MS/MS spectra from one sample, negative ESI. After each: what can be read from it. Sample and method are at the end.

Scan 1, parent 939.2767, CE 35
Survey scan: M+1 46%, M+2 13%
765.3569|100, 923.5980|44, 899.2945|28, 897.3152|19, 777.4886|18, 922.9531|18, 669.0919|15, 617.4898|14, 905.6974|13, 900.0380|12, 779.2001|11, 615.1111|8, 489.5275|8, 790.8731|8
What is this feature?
Tentative composition C42H51O24-. This scan alone may not settle the call. Some main peaks are unassigned, so the spectrum may be mixed. Retention 45.8 min.

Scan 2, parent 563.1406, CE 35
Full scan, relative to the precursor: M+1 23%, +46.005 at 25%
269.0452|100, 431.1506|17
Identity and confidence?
Ion C26H27O14-, likely [M-H]- of C26H28O14; structure open. Confidence 0.85. Retention 45.9 min.
Candidates for C26H28O14 [M-H]-, with the chance of each: Apiin, O=c1cc(-c2ccc(O)cc2)oc2cc(OC3OC(CO)C(O)C(O)C3OC3OCC(O)(CO)C3O)cc(O)c12: 26% | lucidin 3-O-beta-primveroside, O=C1c2ccccc2C(=O)c2c1cc(OC1OC(COC3OCC(O)C(O)C3O)C(O)C(O)C1O)c(CO)c2O: 6% | Ambocin, O=c1c(-c2ccc(O)cc2)coc2cc(OC3OC(COC4OCC(O)(CO)C4O)C(O)C(O)C3O)cc(O)c12: 4% | O=c1cc(OC2OC(CO)C(O)C(O)C2OC2OCC(O)(CO)C2O)cc2oc(-c3ccc(O)cc3)cc(O)c1-2: 4% | none of these: 60%
Peaks: 269.0452 = C15H9O5-

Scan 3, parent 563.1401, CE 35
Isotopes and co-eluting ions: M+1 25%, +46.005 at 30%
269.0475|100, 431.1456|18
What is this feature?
Ion formula C26H27O14-; adduct and structure open. This scan alone may not settle the call. Retention 45.9 min.

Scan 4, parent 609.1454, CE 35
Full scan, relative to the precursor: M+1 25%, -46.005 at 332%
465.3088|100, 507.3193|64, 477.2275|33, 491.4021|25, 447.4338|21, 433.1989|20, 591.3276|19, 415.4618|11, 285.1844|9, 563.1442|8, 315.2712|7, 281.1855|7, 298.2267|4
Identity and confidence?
Ion formula C27H29O16-; adduct and structure open. Some main peaks are unassigned, so the spectrum may be mixed. Retention 45.9 min.

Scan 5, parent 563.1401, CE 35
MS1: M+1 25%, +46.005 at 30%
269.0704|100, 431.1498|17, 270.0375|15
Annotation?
Tentative composition C26H27O14-. This scan alone may not settle the call. Some main peaks are unassigned, so the spectrum may be mixed. Retention 45.9 min.

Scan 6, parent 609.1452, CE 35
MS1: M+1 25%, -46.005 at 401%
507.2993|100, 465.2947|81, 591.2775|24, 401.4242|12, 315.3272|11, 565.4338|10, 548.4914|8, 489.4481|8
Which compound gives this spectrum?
Tentative composition C27H29O16-. Some main peaks are unassigned, so the spectrum may be mixed. Retention 46.0 min.

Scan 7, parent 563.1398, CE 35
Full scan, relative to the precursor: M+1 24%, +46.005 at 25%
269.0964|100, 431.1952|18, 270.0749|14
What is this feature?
Tentative composition C26H27O14-. This scan alone may not settle the call. Confidence 0.88. Retention 46.0 min.
Candidates for C26H28O14 [M-H]-, with the chance of each: Schaftoside, O=c1cc(-c2ccc(O)cc2)oc2c(C3OCC(O)C(O)C3O)c(O)c(C3OC(CO)C(O)C(O)C3O)c(O)c12: 21% | none of these: 79%
Peaks: 270.0749 = C12H14O7-• | 269.0964 = C20H13O-

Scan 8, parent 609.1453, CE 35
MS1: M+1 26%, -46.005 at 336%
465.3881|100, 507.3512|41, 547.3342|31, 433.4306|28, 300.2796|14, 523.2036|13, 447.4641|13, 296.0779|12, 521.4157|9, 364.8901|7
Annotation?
Tentative composition C27H29O16-. Some main peaks are unassigned, so the spectrum may be mixed. Retention 46.0 min.

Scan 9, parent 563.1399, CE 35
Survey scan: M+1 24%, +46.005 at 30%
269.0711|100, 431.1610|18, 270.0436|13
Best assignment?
Tentative composition C26H27O14-. This scan alone may not settle the call. Some main peaks are unassigned, so the spectrum may be mixed. Retention 46.0 min.

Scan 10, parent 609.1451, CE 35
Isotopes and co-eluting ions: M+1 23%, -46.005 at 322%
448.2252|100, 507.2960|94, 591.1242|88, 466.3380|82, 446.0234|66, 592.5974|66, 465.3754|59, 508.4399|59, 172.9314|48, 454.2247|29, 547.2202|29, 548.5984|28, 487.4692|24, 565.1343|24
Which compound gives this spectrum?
Tentative composition C27H29O16-. Some main peaks are unassigned, so the spectrum may be mixed. Retention 46.2 min.

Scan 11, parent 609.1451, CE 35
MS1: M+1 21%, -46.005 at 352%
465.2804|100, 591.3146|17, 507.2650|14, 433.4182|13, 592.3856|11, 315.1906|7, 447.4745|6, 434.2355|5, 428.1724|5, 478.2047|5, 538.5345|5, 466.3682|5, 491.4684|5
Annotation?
Ion formula C27H29O16-; adduct and structure open. This scan alone may not settle the call. Some main peaks are unassigned, so the spectrum may be mixed. Retention 46.2 min.

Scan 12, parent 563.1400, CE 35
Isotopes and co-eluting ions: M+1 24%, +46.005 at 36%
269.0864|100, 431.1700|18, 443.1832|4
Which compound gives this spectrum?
Tentative composition C26H27O14-. This scan alone may not settle the call. Retention 46.3 min.

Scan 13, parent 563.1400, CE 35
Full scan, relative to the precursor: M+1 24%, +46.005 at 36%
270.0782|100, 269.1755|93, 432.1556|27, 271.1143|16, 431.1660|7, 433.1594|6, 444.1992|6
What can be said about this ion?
Tentative composition C26H27O14-. This scan alone may not settle the call. Some main peaks are unassigned, so the spectrum may be mixed. Retention 46.3 min.

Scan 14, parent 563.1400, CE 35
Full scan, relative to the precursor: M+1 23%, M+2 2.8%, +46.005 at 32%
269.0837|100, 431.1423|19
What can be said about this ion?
Tentative composition C26H27O14-. This scan alone may not settle the call. Retention 46.3 min.

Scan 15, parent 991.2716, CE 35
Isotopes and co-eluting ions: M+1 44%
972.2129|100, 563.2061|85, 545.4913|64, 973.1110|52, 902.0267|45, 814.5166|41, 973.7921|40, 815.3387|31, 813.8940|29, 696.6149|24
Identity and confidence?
Tentative composition C45H51O25-. Some main peaks are unassigned, so the spectrum may be mixed. Retention 46.3 min.

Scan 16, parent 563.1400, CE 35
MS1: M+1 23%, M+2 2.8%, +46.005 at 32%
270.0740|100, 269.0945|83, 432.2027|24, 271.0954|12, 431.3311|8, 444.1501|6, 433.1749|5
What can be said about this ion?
Tentative composition C26H27O14-. This scan alone may not settle the call. Retention 46.3 min.

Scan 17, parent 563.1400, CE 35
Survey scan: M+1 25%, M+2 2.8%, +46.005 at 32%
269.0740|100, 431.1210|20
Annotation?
Tentative composition C26H27O14-. This scan alone may not settle the call. Some main peaks are unassigned, so the spectrum may be mixed. Retention 46.3 min.

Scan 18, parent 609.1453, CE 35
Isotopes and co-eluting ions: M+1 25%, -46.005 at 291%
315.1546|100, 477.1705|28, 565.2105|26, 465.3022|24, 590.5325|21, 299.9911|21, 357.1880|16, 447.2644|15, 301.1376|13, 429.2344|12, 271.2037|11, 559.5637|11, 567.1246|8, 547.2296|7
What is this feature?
Ion formula C27H29O16-; adduct and structure open. This scan alone may not settle the call. Some main peaks are unassigned, so the spectrum may be mixed. Retention 46.4 min.

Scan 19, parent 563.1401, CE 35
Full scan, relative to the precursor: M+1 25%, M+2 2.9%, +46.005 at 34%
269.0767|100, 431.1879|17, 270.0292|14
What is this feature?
Tentative composition C26H27O14-. This scan alone may not settle the call. Some main peaks are unassigned, so the spectrum may be mixed. Retention 46.4 min.

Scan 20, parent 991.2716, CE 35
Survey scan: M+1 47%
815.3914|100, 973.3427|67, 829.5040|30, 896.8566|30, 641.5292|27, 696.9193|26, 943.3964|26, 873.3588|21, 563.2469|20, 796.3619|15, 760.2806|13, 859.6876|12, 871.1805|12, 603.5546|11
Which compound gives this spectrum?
Ion C45H51O25-, likely [M+CH3COO]- of C43H48O23; structure open. Some main peaks are unassigned, so the spectrum may be mixed. Retention 46.4 min.

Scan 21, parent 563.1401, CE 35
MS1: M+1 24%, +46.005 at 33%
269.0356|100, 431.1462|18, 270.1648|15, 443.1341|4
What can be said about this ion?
Ion formula C26H27O14-; adduct and structure open. This scan alone may not settle the call. Some main peaks are unassigned, so the spectrum may be mixed. Retention 46.4 min.

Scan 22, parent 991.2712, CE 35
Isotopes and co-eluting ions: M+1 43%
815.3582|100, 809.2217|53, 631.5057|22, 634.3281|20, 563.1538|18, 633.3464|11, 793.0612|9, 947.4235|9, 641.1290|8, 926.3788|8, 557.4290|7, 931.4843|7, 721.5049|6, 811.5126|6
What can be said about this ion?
Tentative composition C45H51O25-. This scan alone may not settle the call. Some main peaks are unassigned, so the spectrum may be mixed. Retention 46.4 min.

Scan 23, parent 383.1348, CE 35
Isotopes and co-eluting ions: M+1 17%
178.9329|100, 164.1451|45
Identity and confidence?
Tentative composition C18H23O9-. This scan alone may not settle the call. Some main peaks are unassigned, so the spectrum may be mixed. Retention 46.4 min.

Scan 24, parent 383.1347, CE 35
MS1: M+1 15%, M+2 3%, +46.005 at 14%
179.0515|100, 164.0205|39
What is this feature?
Tentative composition C18H23O9-. This scan alone may not settle the call. Retention 46.5 min.

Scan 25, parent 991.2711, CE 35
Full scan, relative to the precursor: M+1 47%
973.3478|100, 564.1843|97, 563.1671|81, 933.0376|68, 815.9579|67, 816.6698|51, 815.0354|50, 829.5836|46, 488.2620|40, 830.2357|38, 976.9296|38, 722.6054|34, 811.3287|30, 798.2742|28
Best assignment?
Tentative composition C45H51O25-. Some main peaks are unassigned, so the spectrum may be mixed. Retention 46.5 min.

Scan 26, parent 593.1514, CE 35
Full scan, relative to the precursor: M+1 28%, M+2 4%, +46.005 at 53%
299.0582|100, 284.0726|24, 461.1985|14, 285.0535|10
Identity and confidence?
Tentative composition C27H29O15-. This scan alone may not settle the call. Retention 46.5 min.

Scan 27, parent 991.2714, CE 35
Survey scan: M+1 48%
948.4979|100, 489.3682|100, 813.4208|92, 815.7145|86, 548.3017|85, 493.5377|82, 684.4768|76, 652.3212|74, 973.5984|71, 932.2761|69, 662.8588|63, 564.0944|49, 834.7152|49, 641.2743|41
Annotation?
Tentative composition C45H51O25-. Some main peaks are unassigned, so the spectrum may be mixed. Retention 46.5 min.

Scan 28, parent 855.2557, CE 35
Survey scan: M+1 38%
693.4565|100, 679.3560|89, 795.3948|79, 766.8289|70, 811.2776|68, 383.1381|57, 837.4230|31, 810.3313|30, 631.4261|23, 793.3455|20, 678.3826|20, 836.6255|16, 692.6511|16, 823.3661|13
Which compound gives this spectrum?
Tentative composition C38H47O22-. Some main peaks are unassigned, so the spectrum may be mixed. Retention 46.5 min.

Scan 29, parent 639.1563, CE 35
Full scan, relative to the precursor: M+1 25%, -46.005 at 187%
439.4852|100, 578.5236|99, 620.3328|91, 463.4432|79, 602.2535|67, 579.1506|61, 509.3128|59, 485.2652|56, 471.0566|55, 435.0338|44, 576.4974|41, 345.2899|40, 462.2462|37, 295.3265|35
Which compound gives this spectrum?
Tentative composition C28H31O17-. Some main peaks are unassigned, so the spectrum may be mixed. Retention 46.5 min.

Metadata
Listed for the study as a whole: Petroselinum crispum, blank sample
Acquired on: LTQ-FT (Thermo Fisher Scientific)
This injection: cultivar: Paramount; tissue: shoot; treatment: greenhouse grown; organism: Petroselinum crispum
Dataset: LC-MS analysis of parsley
Repository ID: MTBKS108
